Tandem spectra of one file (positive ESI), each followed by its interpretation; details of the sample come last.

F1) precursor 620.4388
89.0555	8
121.0621	3
131.0677	2
133.0833	9
165.0887	2
166.0917	2
177.1120	5
233.1901	9
234.1983	2
277.2183	6
491.2857	4	C24H43O10+
603.4117	34	C32H59O10+ (NH3 lost)
604.4142	14
620.4367	100	C32H62NO10+ (precursor)
Best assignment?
Tentatively Igepal CA, CC(C)(C)CC(C)(C)c1ccc(OCCOCCOCCOCCOCCOCCOCCOCCOCCO)cc1 (C32H58O10, [M+NH4]+). Likely class: Benzene and substituted derivatives. Estimated probability 0.58. Observed at 9.5 min.
Structure candidates for C32H58O10 [M+NH4]+, most likely first: Igepal CA, CC(C)(C)CC(C)(C)c1ccc(OCCOCCOCCOCCOCCOCCOCCOCCOCCO)cc1: 0.58; CCCCCCCCc1ccc(OCCOCCOCCOCCOCCOCCOCCOCCOCCO)cc1: 0.13; not listed: 0.29

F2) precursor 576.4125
89.0549	8
121.0630	6
133.0840	5
147.0785	3	C10H11O+
165.0899	5
221.1383	5	C10H21O5+
233.1907	6
277.2163	11
278.2207	3
447.2583	7	C22H39O9+
559.3859	38	C30H55O9+ (NH3 lost)
560.3885	15
561.3926	4
576.4132	100	C30H58NO9+ (precursor)
What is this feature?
[M+NH4]+ of C30H54O9, probably Anapoe-X-114, CC(C)(C)CC(C)(C)c1ccc(OCCOCCOCCOCCOCCOCCOCCOCCO)cc1. Estimated probability 0.73. Observed at 9.4 min.
Structure candidates for C30H54O9 [M+NH4]+, most likely first: Anapoe-X-114, CC(C)(C)CC(C)(C)c1ccc(OCCOCCOCCOCCOCCOCCOCCOCCO)cc1: 0.73; CCCCCCCCc1ccc(OCCOCCOCCOCCOCCOCCOCCOCCO)cc1: 0.04; not listed: 0.23

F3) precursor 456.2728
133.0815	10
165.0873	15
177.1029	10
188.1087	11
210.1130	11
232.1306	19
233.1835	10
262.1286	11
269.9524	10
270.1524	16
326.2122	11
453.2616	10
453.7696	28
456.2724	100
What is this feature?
No confident match or formula. Observed at 9.4 min.

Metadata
Acquired on: maXis 4G
Run type: blank
Project: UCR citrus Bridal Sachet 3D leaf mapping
Tags: citrus, orange, HLB, greening, leaf
Repository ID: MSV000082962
